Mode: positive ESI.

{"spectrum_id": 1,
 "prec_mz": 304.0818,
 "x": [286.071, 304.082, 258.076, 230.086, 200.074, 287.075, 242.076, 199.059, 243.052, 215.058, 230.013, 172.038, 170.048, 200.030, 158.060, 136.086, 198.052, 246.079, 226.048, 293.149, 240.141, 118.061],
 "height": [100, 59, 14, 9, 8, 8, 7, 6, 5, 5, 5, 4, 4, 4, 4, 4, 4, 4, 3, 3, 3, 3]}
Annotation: Ion C15H14NO6+, likely [M+H]+ of C15H13NO6; structure open. Confidence 0.81. Eluted at 167 s.
Peak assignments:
- 172.038 = C10H6NO2+
- 199.059 = C9H11O5+
- 258.076 = C14H12NO4+
- 286.071 = C15H12NO5+
- 304.082 = C15H14NO6+ precursor

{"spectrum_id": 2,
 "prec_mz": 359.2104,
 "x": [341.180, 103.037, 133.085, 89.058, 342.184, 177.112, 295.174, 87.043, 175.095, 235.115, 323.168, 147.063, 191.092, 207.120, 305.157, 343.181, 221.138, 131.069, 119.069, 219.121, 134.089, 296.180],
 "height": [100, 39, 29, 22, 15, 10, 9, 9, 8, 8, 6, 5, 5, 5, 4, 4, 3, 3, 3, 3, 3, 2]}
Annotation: Probably not a sample metabolite as such: magnesium adduct ion, MgC17H35O4S+. Confidence 0.81. Eluted at 142 s.

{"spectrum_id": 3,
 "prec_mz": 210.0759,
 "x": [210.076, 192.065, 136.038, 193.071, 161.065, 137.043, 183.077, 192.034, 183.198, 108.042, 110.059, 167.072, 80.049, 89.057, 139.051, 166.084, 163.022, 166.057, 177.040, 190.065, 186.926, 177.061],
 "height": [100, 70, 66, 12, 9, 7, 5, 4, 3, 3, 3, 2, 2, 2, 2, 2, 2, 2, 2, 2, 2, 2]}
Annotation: Composition C10H12NO4+; not identified further. A better scan would help confirm this. Confidence 0.90. Eluted at 151 s.
Peak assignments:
- 136.038 = C7H6NO2+
- 192.065 = C10H10NO3+
- 210.076 = C10H12NO4+ precursor
Candidates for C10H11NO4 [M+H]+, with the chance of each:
- 4-(4-nitrophenyl)butanoic acid, O=C(O)CCCc1ccc([N+](=O)[O-])cc1: 0.14
- 2-hydroxy-5-(propanoylamino)benzoic acid, CCC(=O)Nc1ccc(O)c(C(=O)O)c1: 0.06
- 5-hydroxy-2-(propanoylamino)benzoic acid, CCC(=O)Nc1ccc(O)cc1C(=O)O: 0.06
- not listed: 0.74

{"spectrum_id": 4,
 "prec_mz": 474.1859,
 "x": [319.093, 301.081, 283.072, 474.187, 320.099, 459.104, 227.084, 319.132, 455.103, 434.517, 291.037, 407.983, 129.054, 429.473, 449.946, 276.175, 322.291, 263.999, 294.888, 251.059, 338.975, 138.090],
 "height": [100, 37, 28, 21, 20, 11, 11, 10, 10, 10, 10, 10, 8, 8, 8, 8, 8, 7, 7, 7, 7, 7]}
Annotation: Formula candidates: C23H28N3O8+ 0.12. Eluted at 154 s.

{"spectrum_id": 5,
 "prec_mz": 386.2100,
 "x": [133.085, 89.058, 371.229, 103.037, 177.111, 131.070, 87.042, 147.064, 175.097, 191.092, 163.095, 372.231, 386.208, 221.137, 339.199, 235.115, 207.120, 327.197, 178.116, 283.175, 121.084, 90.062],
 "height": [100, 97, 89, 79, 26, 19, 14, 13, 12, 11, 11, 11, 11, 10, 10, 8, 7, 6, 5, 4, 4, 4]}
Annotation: Probably not a sample metabolite as such: magnesium adduct ion, MgC13H34N2O9+. Confidence 0.74. Eluted at 151 s.

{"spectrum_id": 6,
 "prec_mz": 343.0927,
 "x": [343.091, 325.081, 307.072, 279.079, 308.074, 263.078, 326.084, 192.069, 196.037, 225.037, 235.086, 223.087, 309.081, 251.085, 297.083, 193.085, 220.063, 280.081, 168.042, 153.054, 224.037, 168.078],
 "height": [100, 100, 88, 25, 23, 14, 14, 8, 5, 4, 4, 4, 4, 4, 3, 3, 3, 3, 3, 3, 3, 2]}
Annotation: Ion C17H15N2O6+, likely [M+H]+ of C17H14N2O6; structure open. Confidence 0.84. Eluted at 136 s.
Peak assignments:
- 223.087 = C14H11N2O+
- 235.086 = C15H11N2O+
- 263.078 = C13H13NO5+•
- 307.072 = C17H11N2O4+
- 325.081 = C17H13N2O5+
- 343.091 = C17H15N2O6+ precursor

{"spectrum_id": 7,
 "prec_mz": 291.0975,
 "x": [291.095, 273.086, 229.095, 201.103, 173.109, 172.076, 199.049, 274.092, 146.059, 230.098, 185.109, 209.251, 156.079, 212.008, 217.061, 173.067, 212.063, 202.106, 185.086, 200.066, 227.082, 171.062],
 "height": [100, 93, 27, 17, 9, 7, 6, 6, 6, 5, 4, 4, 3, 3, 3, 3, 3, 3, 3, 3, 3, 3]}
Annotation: Ion C14H15N2O5+, likely [M+H]+ of C14H14N2O5; structure open. Confidence 0.83. Eluted at 131 s.
Peak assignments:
- 146.059 = C9H8NO+
- 172.076 = C11H10NO+
- 199.049 = C11H7N2O2+
- 201.103 = C12H13N2O+
- 229.095 = C13H13N2O2+
- 273.086 = C14H13N2O4+
- 291.095 = C14H15N2O5+ precursor

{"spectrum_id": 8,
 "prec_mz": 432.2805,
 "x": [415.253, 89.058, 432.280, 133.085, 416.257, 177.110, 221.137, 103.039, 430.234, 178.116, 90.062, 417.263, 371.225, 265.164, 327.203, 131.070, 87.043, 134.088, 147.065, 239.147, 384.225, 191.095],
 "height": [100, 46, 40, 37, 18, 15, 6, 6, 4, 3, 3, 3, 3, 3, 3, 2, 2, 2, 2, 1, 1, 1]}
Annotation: Composition C18H42NO10+; not identified further. Another ion of the same compound would help confirm this. Eluted at 158 s.

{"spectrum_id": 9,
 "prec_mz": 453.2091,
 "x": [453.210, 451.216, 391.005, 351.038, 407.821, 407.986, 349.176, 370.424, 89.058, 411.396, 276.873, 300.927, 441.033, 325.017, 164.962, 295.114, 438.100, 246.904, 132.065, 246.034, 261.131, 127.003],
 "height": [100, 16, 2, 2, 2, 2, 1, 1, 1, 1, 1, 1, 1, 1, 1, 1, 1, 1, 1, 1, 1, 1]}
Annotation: Composition C18H38KO10+; not identified further. Another ion of the same compound would help confirm this. Eluted at 155 s.

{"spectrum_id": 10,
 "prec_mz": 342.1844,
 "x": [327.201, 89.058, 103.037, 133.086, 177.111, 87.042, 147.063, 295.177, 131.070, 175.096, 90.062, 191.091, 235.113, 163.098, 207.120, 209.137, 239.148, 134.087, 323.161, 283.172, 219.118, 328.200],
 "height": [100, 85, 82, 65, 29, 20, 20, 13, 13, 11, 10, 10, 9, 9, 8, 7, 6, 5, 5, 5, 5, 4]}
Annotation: Probably not a sample metabolite as such: magnesium adduct ion, MgC18H28N3S+. Confidence 0.64. Eluted at 143 s.

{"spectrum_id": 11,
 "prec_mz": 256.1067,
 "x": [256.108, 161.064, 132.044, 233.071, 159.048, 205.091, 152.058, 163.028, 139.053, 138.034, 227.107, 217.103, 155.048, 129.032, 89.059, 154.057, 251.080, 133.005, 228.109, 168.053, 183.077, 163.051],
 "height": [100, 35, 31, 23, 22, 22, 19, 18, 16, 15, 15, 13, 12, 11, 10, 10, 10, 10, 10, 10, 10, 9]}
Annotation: Small ions: 89.059 C4H9O2+. Commonly read as 89.059 (polyethylene glycol unit), though other structures fit. Eluted at 165 s.

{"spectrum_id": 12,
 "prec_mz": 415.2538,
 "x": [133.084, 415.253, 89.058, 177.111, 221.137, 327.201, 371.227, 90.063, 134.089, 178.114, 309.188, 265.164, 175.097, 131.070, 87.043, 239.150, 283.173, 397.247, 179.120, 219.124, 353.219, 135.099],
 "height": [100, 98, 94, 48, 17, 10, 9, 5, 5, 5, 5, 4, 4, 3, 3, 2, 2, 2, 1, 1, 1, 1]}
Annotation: Composition C18H39O10+; not identified further. A better scan would help confirm this. Eluted at 158 s.

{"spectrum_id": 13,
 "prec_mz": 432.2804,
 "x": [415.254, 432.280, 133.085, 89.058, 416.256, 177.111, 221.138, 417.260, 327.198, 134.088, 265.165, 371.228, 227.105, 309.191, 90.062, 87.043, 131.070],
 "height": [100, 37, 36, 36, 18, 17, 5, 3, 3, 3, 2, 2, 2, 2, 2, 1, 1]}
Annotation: Likely Nonaethylene glycol, OCCOCCOCCOCCOCCOCCOCCOCCOCCO (C18H38O10, [M+NH4]+). Confidence 0.87. Eluted at 156 s.
Peak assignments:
- 133.085 = C6H13O3+
- 177.111 = C8H17O4+
- 221.138 = C10H21O5+
- 415.254 = C18H39O10+
- 432.280 = C18H42NO10+ precursor
Candidates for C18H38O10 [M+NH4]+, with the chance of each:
- Nonaethylene glycol, OCCOCCOCCOCCOCCOCCOCCOCCOCCO: 0.87
- not listed: 0.13

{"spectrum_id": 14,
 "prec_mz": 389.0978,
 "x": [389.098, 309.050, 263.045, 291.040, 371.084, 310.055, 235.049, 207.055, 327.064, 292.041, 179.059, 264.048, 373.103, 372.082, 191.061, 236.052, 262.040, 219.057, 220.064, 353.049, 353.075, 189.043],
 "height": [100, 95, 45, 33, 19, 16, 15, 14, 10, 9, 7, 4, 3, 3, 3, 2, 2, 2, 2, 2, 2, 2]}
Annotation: Ion C18H17N2O8+, likely [M+H]+ of C18H16N2O8; structure open. Confidence 0.87. Eluted at 130 s.
Peak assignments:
- 179.059 = C12H7N2+
- 207.055 = C13H7N2O+
- 309.050 = C16H9N2O5+
- 389.098 = C18H17N2O8+ precursor

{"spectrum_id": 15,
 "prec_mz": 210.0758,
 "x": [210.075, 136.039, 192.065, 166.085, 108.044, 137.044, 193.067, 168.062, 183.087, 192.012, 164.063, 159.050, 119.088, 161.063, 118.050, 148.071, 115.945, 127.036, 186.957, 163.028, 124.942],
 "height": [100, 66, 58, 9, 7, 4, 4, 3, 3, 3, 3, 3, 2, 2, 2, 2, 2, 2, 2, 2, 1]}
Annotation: Likely 2-hydroxy-5-(propanoylamino)benzoic acid, CCC(=O)Nc1ccc(O)c(C(=O)O)c1 (C10H11NO4, [M+H]+). A better scan would help confirm this. Confidence 0.70. Eluted at 153 s.
Peak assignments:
- 108.044 = C6H6NO+
- 136.039 = C7H6NO2+
- 192.065 = C10H10NO3+
- 210.075 = C10H12NO4+ precursor
Candidates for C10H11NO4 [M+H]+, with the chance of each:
- 2-hydroxy-5-(propanoylamino)benzoic acid, CCC(=O)Nc1ccc(O)c(C(=O)O)c1: 0.70
- 5-amino-2-hydroxy-3-propanoylbenzoic acid, CCC(=O)c1cc(N)cc(C(=O)O)c1O: 0.04
- not listed: 0.26

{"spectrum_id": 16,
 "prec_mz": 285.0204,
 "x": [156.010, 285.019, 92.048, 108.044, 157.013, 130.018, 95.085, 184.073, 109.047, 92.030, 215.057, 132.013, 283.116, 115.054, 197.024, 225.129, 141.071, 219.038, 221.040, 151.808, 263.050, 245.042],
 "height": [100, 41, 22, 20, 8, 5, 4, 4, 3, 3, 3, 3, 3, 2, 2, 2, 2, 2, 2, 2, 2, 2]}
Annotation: Likely Sulfachloropyridazine, Nc1ccc(S(=O)(=O)Nc2ccc(Cl)nn2)cc1 (C10H9ClN4O2S, [M+H]+). Class: Benzene and substituted derivatives. Confidence 0.89. Eluted at 167 s.
Peak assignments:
- 92.048 = C6H6N+
- 108.044 = C6H6NO+
- 156.010 = C6H6NO2S+
- 285.019 = C10H10ClN4O2S+ precursor
Candidates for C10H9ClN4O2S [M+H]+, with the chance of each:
- Sulfachloropyridazine, Nc1ccc(S(=O)(=O)Nc2ccc(Cl)nn2)cc1: 0.89
- Sulfaclozine, Nc1ccc(S(=O)(=O)Nc2cncc(Cl)n2)cc1: 0.04
- not listed: 0.07

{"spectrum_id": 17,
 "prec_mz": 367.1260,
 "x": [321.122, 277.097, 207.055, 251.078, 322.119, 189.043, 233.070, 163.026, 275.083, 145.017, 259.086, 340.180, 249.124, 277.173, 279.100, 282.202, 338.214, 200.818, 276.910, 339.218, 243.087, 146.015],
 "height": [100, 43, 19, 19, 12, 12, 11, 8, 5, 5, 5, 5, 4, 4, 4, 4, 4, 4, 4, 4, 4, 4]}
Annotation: Ion C18H18F3N2O3+, likely [M+H]+ of C18H17F3N2O3; structure open. A better scan would help confirm this. Confidence 0.80. Eluted at 129 s.
Peak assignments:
- 189.043 = C10H7NO3+•
- 233.070 = C15H9N2O+
- 249.124 = C13H17N2O3+
- 251.078 = C13H10F3N2+
- 275.083 = C14H12FN2O3+
- 277.097 = C14H14FN2O3+
- 321.122 = C17H16F3N2O+
Candidates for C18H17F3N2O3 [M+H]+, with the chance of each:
- Ridogrel, O=C(O)CCCCON=C(c1cccnc1)c1cccc(C(F)(F)F)c1: 0.25
- not listed: 0.75

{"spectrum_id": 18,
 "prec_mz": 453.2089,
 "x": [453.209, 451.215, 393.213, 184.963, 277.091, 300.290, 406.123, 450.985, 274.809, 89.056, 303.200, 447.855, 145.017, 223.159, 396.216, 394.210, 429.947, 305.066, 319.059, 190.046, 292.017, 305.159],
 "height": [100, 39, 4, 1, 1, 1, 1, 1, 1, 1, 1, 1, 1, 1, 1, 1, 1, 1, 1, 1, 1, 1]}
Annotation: Composition C18H38KO10+; not identified further. Another ion of the same compound would help confirm this. Eluted at 156 s.

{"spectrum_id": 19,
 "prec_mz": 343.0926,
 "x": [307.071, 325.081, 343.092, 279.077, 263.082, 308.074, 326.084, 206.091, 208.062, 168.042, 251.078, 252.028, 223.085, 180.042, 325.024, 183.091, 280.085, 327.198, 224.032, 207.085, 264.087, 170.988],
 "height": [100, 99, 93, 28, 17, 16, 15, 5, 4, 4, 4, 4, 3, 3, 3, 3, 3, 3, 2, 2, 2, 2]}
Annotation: Ion C17H15N2O6+, likely [M+H]+ of C17H14N2O6; structure open. Confidence 0.85. Eluted at 134 s.
Peak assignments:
- 263.082 = C16H11N2O2+
- 279.077 = C16H11N2O3+
- 307.071 = C17H11N2O4+
- 325.081 = C17H13N2O5+
- 343.092 = C17H15N2O6+ precursor

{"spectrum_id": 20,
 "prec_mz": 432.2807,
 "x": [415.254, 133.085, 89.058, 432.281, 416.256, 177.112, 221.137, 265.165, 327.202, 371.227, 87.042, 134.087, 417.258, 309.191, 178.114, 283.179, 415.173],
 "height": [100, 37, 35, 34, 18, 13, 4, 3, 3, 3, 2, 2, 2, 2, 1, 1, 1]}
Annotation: Likely Nonaethylene glycol, OCCOCCOCCOCCOCCOCCOCCOCCOCCO (C18H38O10, [M+NH4]+). Class: Organooxygen compounds. Confidence 0.87. Eluted at 155 s.
Peak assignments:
- 133.085 = C6H13O3+
- 177.112 = C8H17O4+
- 221.137 = C10H21O5+
- 415.254 = C18H39O10+
- 432.281 = C18H42NO10+ precursor
Candidates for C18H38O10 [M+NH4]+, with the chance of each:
- Nonaethylene glycol, OCCOCCOCCOCCOCCOCCOCCOCCOCCO: 0.87
- not listed: 0.13

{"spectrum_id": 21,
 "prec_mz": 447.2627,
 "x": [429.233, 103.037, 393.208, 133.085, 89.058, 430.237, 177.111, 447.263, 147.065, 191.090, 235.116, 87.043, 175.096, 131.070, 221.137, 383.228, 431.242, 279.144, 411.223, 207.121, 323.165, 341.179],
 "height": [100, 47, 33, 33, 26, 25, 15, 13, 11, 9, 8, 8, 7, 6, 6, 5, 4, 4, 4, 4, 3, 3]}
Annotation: Small ions: 131.070 C6H11O3+, 87.043 C4H7O2+. Eluted at 158 s.

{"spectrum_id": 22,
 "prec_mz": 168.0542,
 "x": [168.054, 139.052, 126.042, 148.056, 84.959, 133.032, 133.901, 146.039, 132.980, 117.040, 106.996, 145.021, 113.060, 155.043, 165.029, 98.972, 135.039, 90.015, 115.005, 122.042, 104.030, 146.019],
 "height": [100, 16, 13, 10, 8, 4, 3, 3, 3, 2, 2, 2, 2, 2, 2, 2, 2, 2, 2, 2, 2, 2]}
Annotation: Precursor loses C2H2O to 126.042. Eluted at 131 s.

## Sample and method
Source: Homo sapiens
Mass spectrometer: maXis impact HD
Material: stool (fecal swab)
Method: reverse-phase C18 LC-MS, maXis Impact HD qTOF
Extract: 90% ethanol-water
Study: American Gut Phase 1 - Metabolomics
